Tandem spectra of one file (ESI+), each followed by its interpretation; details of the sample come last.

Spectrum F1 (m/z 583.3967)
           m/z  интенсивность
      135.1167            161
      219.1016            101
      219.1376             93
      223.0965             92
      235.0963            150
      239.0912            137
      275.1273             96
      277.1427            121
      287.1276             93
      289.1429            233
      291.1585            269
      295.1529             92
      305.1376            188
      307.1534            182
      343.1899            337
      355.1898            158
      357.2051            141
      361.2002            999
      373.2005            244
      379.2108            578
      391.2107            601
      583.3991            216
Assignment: Likely formula C36H54O6 ([M+H]+, ion C36H55O6+). Observed at 9.1 min.
Peak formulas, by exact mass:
135.1167 = C10H15+
219.1016 = C13H15O3+
219.1376 = C14H19O2+
223.0965 = C12H15O4+
235.0963 = C13H15O4+
239.0912 = C12H15O5+
275.1273 = C16H19O4+
277.1427 = C16H21O4+
287.1276 = C17H19O4+
289.1429 = C17H21O4+
291.1585 = C17H23O4+
295.1529 = C16H23O5+
305.1376 = C17H21O5+
307.1534 = C17H23O5+
343.1899 = C21H27O4+
355.1898 = C22H27O4+
357.2051 = C22H29O4+
361.2002 = C21H29O5+
373.2005 = C22H29O5+
379.2108 = C21H31O6+
391.2107 = C22H31O6+ loss of C14H24
583.3991 = C36H55O6+ (precursor)

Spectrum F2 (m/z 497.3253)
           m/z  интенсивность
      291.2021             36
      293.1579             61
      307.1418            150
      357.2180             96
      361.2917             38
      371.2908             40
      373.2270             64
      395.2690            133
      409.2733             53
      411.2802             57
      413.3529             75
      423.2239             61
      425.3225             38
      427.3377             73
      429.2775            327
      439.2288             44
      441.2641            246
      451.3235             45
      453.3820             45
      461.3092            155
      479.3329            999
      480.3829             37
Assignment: The ion is C31H45O5+. A better scan would help confirm this. Much of the strong signal is not assigned to this ion. Observed at 8.6 min.

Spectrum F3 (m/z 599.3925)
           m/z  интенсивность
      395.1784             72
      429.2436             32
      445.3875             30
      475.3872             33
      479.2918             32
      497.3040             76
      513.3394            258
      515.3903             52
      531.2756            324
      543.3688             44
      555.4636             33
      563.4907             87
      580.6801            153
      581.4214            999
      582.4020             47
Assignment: Tentative composition C36H55O7+. A better scan would help confirm this. Much of the strong signal is not assigned to this ion. Observed at 9.3 min.

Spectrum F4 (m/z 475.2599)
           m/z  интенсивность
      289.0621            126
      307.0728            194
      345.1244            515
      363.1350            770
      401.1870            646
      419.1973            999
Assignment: Candidate ion formulas, none certain: C27H40O5P+ (100% of fragment height); C26H39N2O4S+ (98% of fragment height). Neutral losses: C4H8 to 419.1973. Observed at 8.6 min.

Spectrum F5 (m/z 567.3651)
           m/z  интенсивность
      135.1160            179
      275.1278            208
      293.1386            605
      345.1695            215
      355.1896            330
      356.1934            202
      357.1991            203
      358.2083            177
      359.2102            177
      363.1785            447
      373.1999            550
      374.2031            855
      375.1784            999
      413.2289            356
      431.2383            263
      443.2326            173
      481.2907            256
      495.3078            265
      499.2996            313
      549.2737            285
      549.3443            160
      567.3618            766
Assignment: Fragments with one fitting formula: 135.1160 C10H15+. Observed at 9.0 min.

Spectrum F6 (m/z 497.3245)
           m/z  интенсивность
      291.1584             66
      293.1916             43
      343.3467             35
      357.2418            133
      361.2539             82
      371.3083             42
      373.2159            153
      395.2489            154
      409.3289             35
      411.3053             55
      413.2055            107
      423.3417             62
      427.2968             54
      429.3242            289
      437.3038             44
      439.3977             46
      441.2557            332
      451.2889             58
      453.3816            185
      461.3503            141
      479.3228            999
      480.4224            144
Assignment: The ion is C31H45O5+. A better scan would help confirm this. Much of the strong signal is not assigned to this ion. Observed at 9.1 min.

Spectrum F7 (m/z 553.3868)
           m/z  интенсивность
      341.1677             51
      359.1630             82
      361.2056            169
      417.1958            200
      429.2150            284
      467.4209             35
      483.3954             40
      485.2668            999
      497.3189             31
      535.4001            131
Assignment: The ion is C35H53O5+. A better scan would help confirm this. Much of the strong signal is not assigned to this ion. Observed at 8.8 min.

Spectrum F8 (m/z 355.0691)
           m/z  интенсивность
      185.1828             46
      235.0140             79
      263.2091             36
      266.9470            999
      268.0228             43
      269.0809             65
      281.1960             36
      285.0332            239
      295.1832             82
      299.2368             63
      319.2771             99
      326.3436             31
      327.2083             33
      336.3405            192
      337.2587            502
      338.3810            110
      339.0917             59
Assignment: Likely siloxane background ion. A better scan would help confirm this. Observed at 9.0 min.

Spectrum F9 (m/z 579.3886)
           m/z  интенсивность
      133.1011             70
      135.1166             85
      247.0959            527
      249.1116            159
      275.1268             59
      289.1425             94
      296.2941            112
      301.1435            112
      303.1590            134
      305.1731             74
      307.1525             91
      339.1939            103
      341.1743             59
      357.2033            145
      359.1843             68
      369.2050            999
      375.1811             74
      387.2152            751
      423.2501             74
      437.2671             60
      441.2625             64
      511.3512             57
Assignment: Fragments with one fitting formula: 135.1166 C10H15+, 133.1011 C10H13+. Observed at 9.0 min.

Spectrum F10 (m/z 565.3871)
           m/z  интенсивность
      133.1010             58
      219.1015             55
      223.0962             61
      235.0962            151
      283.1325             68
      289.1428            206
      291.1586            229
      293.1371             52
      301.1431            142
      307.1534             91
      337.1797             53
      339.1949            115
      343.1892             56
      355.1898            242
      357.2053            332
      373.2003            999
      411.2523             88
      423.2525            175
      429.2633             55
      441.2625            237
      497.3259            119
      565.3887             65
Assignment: Tentative composition C36H53O5+. Class: Prenol lipids. Observed at 9.3 min.
Peak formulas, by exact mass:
133.1010 = C10H13+
219.1015 = C13H15O3+
223.0962 = C12H15O4+
235.0962 = C13H15O4+
283.1325 = C18H19O3+
289.1428 = C17H21O4+
291.1586 = C17H23O4+
293.1371 = C16H21O5+
301.1431 = C18H21O4+
307.1534 = C17H23O5+
337.1797 = C22H25O3+
339.1949 = C22H27O3+
343.1892 = C21H27O4+
355.1898 = C22H27O4+
357.2053 = C22H29O4+
373.2003 = C22H29O5+ loss of C14H24
411.2523 = C26H35O4+ loss of C10H18O
423.2525 = C27H35O4+ loss of C9H18O
429.2633 = C26H37O5+ loss of C10H16
441.2625 = C27H37O5+ loss of C9H16
497.3259 = C31H45O5+ loss of C5H8
565.3887 = C36H53O5+ (precursor)

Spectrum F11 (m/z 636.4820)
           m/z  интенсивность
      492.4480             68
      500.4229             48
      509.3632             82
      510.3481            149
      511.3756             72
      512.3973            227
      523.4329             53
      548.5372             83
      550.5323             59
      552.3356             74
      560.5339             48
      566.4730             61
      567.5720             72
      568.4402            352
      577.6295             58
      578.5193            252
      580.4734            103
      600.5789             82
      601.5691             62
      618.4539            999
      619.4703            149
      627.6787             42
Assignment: Tentative composition C37H66NO7+. A better scan would help confirm this. Observed at 9.2 min.

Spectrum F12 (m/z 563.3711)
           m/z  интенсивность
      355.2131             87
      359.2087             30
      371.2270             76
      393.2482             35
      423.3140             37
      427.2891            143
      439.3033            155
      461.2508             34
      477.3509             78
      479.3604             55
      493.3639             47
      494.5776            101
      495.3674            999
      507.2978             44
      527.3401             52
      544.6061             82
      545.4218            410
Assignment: Tentative composition C36H51O5+. Another ion of the same compound would help confirm this. Much of the strong signal is not assigned to this ion. Observed at 9.2 min.

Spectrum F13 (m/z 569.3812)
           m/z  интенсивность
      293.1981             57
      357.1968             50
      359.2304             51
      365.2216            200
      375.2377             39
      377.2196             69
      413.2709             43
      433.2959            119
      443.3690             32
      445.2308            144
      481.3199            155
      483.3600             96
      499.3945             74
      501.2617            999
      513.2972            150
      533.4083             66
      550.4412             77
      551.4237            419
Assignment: The ion is C35H53O6+. A better scan would help confirm this. Much of the strong signal is not assigned to this ion. Observed at 8.9 min.

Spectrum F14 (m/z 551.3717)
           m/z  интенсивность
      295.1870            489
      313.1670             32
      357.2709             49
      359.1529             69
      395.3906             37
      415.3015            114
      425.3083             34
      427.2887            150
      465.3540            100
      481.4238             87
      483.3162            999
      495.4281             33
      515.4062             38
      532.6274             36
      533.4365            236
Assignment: Tentative composition C35H51O5+. A better scan would help confirm this. Much of the strong signal is not assigned to this ion. Observed at 9.3 min.

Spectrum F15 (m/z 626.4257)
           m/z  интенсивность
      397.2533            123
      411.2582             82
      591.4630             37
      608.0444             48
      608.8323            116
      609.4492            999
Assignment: The ion is C34H60NO9+. A better scan would help confirm this. Much of the strong signal is not assigned to this ion. Observed at 8.6 min.

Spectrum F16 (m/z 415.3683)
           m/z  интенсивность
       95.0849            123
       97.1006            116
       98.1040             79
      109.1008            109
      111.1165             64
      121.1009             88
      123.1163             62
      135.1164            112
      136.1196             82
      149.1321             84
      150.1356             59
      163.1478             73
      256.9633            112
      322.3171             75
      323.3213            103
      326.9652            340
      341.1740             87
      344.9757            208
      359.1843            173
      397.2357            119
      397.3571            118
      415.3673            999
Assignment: Tentative composition C25H49O4+. What was isolated is the M+2 isotope of that ion. Observed at 9.0 min.

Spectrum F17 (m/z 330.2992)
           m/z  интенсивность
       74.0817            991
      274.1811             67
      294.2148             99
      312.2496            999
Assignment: Tentative composition C19H40NO3+. A better scan would help confirm this. Much of the strong signal is not assigned to this ion. Observed at 9.1 min.

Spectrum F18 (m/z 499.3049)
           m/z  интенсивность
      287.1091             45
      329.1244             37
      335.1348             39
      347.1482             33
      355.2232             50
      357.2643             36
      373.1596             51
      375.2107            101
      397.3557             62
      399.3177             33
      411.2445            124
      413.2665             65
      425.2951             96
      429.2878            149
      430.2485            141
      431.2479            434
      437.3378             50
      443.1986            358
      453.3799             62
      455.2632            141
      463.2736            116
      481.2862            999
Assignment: Tentative composition C30H43O6+. A better scan would help confirm this. Much of the strong signal is not assigned to this ion. Observed at 8.8 min.

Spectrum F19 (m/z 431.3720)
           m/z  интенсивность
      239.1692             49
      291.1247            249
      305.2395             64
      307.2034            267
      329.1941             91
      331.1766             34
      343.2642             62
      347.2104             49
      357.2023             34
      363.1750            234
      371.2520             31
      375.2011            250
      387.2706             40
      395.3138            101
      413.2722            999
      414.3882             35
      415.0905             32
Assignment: Tentative composition C25H51O5+. Another ion of the same compound would help confirm this. Much of the strong signal is not assigned to this ion. Observed at 9.0 min.

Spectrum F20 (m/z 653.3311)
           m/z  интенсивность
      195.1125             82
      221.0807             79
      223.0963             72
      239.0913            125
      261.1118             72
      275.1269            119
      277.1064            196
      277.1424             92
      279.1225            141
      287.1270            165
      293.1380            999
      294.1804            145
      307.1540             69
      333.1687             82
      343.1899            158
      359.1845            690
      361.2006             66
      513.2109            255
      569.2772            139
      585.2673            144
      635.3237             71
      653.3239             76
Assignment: Tentative composition C33H50N4NaO6S+. A better scan would help confirm this. Observed at 8.7 min.
Ranked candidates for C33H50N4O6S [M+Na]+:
Remikiren, CC(C)(C)S(=O)(=O)CC(Cc1ccccc1)C(=O)NC(Cc1cnc[nH]1)C(=O)NC(CC1CCCCC1)C(O)C(O)C1CC1: 0.29
something else: 0.71
Peak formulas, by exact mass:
195.1125 = C10H15N2O2+
294.1804 = C15H24N3O3+
513.2109 = C24H34N4NaO5S+ loss of C9H16O
585.2673 = C28H42N4NaO6S+ loss of C5H8
635.3237 = C33H48N4NaO5S+ loss of H2O

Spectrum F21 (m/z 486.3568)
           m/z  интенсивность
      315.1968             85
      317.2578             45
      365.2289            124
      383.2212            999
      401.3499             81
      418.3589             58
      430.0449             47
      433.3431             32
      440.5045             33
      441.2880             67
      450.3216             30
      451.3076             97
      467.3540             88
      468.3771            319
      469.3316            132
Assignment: Tentative composition C30H48NO4+. A better scan would help confirm this. Much of the strong signal is not assigned to this ion. Observed at 8.9 min.

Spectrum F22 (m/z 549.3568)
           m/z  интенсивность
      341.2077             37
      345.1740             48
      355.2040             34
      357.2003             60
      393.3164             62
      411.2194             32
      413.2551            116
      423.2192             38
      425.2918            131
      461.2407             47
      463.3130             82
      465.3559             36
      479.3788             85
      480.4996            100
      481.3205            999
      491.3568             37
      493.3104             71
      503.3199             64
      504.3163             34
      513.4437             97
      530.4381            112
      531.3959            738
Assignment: Tentative composition C36H45N4O+. A better scan would help confirm this. Observed at 9.3 min.
Peak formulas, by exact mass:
425.2918 = C30H37N2+ loss of C6H8N2O
481.3205 = C33H41N2O+ loss of C3H4N2

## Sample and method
Source given for the study: soil microbial community
Mass spectrometer: LTQ Orbitrap Velos Pro
Time: 180 min after wet-up
Material: arid grassland soil
Method: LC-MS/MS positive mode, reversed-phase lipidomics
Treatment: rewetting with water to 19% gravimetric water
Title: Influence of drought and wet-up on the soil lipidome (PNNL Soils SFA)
